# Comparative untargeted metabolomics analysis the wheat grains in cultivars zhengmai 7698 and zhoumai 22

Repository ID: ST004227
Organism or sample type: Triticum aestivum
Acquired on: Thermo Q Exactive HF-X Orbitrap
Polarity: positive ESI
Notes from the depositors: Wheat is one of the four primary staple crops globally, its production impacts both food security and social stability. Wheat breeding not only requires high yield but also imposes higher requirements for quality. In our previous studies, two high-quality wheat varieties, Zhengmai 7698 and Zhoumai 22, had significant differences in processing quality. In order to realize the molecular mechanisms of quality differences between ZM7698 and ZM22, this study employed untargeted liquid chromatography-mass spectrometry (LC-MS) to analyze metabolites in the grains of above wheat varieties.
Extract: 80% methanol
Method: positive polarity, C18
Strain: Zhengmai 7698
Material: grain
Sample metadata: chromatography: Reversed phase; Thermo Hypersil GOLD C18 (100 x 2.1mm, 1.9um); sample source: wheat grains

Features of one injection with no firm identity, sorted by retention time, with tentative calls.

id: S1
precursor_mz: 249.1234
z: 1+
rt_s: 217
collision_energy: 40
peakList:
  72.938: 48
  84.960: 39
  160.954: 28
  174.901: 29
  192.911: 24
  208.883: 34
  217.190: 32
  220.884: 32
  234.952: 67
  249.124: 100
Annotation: Likely inorganic or metal-containing ion. Estimated probability 0.80. The spectrum may be mixed.

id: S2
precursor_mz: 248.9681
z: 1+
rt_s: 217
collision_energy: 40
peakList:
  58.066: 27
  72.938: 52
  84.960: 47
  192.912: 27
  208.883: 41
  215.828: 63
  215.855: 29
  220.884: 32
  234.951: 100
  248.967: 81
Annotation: Likely inorganic or metal-containing ion. Estimated probability 0.80. The spectrum may be mixed.

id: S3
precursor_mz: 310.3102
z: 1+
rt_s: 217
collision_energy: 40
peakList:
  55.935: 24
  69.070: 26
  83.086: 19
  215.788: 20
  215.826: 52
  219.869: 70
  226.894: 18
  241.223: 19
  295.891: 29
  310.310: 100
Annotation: Tentative composition C20H40NO+. This spectrum alone may not be enough to confirm it. Some main peaks are unassigned, so the spectrum may be mixed. The spectrum may be mixed.

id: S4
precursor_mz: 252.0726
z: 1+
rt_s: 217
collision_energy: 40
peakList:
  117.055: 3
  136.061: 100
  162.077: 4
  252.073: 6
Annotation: Likely formula C9H9N5O4 ([M+H]+, ion C9H10N5O4+). The spectrum may be mixed.

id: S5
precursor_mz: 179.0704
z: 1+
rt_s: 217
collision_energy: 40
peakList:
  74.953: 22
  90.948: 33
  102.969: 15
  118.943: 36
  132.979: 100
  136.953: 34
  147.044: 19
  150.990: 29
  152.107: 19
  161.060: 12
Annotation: Tentative composition C10H11O3+. This spectrum alone may not be enough to confirm it. Some main peaks are unassigned, so the spectrum may be mixed. The spectrum may be mixed.

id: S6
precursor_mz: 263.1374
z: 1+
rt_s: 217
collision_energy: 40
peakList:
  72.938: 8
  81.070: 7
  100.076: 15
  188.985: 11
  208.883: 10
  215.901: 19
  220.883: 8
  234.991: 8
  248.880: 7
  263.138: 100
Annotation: Tentative composition C12H20N2NaO3+. This ion alone may not settle the call. The spectrum may be mixed.

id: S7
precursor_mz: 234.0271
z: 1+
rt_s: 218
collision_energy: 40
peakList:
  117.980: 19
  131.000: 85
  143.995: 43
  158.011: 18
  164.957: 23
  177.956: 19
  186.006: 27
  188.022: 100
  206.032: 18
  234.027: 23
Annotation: Probably not a sample metabolite as such: nickel adduct ion, NiC7H14NO4+. Estimated probability 0.63.

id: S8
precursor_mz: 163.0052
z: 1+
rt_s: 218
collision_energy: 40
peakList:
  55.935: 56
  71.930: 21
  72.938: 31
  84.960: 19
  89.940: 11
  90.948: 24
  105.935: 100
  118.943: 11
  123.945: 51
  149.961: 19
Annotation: Likely inorganic or metal-containing ion. Estimated probability 0.80. The spectrum may be mixed.

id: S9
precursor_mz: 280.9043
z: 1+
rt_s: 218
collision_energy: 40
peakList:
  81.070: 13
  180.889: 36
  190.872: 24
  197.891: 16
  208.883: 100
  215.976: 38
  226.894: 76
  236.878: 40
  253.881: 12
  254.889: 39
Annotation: Likely inorganic or metal-containing ion. Estimated probability 0.80. The spectrum may be mixed.

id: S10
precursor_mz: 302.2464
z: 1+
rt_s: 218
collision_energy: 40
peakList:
  55.935: 4
  84.113: 5
  124.039: 5
  164.107: 10  # C10H14NO+
  220.170: 10  # C14H22NO+ (C6H10 lost)
  302.247: 100  # C20H32NO+ (precursor)
Annotation: Tentative composition C20H32NO+. A better scan would help confirm this. Estimated probability 0.74.

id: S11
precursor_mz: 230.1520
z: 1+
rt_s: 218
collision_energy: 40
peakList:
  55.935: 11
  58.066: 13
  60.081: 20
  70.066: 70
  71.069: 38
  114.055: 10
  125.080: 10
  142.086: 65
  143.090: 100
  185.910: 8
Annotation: Small ions: 114.055 C5H8NO2+, 70.066 C4H8N+, 60.081 C3H10N+, 58.066 C3H8N+. Possible markers: 70.066 (proline immonium). The spectrum may be mixed.

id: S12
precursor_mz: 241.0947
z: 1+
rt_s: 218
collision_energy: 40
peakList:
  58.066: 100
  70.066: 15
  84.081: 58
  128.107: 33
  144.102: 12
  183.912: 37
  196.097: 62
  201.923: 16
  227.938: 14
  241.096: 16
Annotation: Small ions: 84.081 C5H10N+, 70.066 C4H8N+, 58.066 C3H8N+. Possible markers: 84.081 (lysine or pipecolate immonium), 70.066 (proline immonium). Ranked ion formulas (unconfirmed): C12H14N2NaO2+, score 0.17. The spectrum may be mixed.

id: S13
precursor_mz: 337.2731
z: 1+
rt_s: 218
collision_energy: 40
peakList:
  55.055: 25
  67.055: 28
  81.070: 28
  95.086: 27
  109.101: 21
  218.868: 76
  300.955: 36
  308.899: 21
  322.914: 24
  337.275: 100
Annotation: Composition C21H37O3+; not identified further. The spectrum may be mixed.

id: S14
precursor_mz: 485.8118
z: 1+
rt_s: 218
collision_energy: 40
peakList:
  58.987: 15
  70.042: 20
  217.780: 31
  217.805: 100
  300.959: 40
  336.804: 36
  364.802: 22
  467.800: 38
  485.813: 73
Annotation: Likely inorganic or metal-containing ion. Estimated probability 0.65.

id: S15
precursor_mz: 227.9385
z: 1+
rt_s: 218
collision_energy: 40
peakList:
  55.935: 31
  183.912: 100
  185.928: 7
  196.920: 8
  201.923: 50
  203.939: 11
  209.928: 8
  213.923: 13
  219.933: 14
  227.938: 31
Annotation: Likely inorganic or metal-containing ion. Estimated probability 0.80.

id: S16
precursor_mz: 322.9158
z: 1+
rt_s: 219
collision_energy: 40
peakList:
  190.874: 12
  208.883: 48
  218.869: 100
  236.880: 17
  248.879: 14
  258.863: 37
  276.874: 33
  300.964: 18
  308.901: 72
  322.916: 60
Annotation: Likely inorganic or metal-containing ion. Estimated probability 0.80.

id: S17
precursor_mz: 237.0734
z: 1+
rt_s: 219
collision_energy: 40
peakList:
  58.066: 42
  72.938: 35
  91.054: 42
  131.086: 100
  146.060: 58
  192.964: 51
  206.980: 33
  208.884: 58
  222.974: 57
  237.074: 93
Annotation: Small ions: 91.054 C7H7+, 58.066 C3H8N+. Possible markers: 91.054 (benzyl or tropylium). The spectrum may be mixed.

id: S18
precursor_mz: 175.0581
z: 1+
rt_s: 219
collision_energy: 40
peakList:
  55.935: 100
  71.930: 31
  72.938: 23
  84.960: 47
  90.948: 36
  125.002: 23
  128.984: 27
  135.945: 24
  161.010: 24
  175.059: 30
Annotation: Not annotated. The spectrum may be mixed.

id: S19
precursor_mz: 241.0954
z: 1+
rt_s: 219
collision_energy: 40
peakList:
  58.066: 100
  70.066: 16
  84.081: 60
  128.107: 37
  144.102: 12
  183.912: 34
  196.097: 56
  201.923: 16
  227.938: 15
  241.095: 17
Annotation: Small ions: 84.081 C5H10N+, 70.066 C4H8N+, 58.066 C3H8N+. Possible markers: 84.081 (lysine or pipecolate immonium), 70.066 (proline immonium). The spectrum may be mixed.

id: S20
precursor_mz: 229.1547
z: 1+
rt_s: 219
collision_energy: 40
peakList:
  58.066: 2  # C3H8N+
  60.081: 3  # C3H10N+ protonated trimethylamine
  70.066: 14  # C4H8N+ pyrrolinium (proline/pyrrolidine immonium)
  114.055: 2  # C5H8NO2+
  114.091: 1
  116.070: 1
  124.076: 2  # C7H10NO+
  142.086: 22  # C7H12NO2+ (C4H9NO lost)
  170.081: 1  # C8H12NO3+ (C3H9N lost)
  229.154: 100  # C11H21N2O3+ (precursor)
Annotation: Likely Tmap, CC(C(=O)N1CCCC1C(=O)[O-])[N+](C)(C)C (C11H21N2O3, [M]+). Estimated probability 0.71.
Possible structures for C11H20N2O3 [M]+ (probability): 71% Tmap, CC(C(=O)N1CCCC1C(=O)[O-])[N+](C)(C)C; 29% other

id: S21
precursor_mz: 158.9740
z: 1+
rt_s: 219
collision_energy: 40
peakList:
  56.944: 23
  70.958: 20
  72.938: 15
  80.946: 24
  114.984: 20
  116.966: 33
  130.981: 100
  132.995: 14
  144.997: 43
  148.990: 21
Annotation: Likely inorganic or metal-containing ion. Estimated probability 0.80. The spectrum may be mixed.

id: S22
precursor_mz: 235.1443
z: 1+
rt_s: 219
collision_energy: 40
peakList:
  72.081: 32  # C4H10N+
  72.938: 5
  86.097: 100  # C5H12N+
  88.076: 8  # C4H10NO+
  132.995: 6
  146.061: 8  # C9H8NO+ (C4H11NO lost)
  160.075: 14  # C10H10NO+ (C3H9NO lost)
  190.017: 8
  220.907: 6
  235.144: 84  # C13H19N2O2+ (precursor)
Annotation: Tentatively CC(O)CNCCc1c[nH]c2ccc(O)cc12 or a related isomer (C13H18N2O2, [M+H]+). This spectrum alone may not be enough to confirm it. Estimated probability 0.55. The spectrum may be mixed.
Possible structures for C13H18N2O2 [M+H]+ (probability): 38% CC(O)CNCCc1c[nH]c2ccc(O)cc12; 3% CC(CO)NCCc1c[nH]c2ccc(O)cc12; 59% other

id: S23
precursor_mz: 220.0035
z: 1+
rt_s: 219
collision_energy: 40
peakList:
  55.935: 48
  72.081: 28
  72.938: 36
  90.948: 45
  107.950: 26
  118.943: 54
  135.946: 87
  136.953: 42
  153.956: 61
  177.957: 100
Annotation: Likely inorganic or metal-containing ion. Estimated probability 0.80. The spectrum may be mixed.

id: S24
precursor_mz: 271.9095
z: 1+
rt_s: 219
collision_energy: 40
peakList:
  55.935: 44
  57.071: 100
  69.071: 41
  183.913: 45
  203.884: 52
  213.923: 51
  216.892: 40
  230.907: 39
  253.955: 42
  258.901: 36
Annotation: Likely inorganic or metal-containing ion. Estimated probability 0.80. The spectrum may be mixed.

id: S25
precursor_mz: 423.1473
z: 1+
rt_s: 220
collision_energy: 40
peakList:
  109.102: 2  # C8H13+
  208.883: 2
  261.095: 3  # C9H18NaO7+
  300.945: 2
  423.147: 100  # C15H28NaO12+ (precursor)
Annotation: Tentative composition C15H28NaO12+. Estimated probability 0.54.
Possible structures for C15H28O12 [M+Na]+ (probability): 14% CC(O)COC1OC(CO)C(OC2OC(CO)C(O)C(O)C2O)C(O)C1O; 3% COCC(O)C1OC(CO)C(OC2OC(CO)C(O)C(O)C2O)C(O)C1O; 83% other

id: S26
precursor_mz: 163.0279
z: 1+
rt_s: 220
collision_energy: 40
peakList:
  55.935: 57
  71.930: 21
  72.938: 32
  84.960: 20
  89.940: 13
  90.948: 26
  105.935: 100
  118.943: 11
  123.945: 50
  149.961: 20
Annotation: Likely inorganic or metal-containing ion. Estimated probability 0.80. The spectrum may be mixed.

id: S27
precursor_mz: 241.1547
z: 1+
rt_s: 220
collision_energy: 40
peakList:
  55.935: 1
  58.066: 8  # C3H8N+
  70.066: 1  # C4H8N+
  84.081: 4  # C5H10N+
  128.107: 3  # C7H14NO+
  183.912: 4
  196.097: 4  # C10H14NO3+ (C2H7N lost)
  201.923: 2
  227.938: 1
  241.154: 100  # C12H21N2O3+ (precursor)
Annotation: Tentative composition C12H21N2O3+. Estimated probability 0.62.
Possible structures for C12H21N2O3 [M]+ (probability): 41% N,N-dimethyl-prolyl-proline, C[N+]1(C)CCCC1C(=O)N1CCCC1C(=O)O; 59% other

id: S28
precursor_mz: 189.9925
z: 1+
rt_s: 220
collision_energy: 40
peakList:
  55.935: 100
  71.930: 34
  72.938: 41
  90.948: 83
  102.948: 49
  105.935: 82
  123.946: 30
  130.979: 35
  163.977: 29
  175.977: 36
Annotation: Likely inorganic or metal-containing ion. Estimated probability 0.80.

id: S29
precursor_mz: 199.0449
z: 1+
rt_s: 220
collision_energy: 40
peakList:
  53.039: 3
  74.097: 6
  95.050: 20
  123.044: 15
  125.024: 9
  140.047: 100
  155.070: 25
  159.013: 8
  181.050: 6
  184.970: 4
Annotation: No annotation. The spectrum may be mixed.

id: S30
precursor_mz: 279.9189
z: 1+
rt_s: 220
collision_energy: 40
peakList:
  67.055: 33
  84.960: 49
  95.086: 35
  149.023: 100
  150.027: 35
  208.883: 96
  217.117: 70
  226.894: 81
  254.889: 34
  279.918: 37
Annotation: Small ions: 67.055 C5H7+. The spectrum may be mixed.
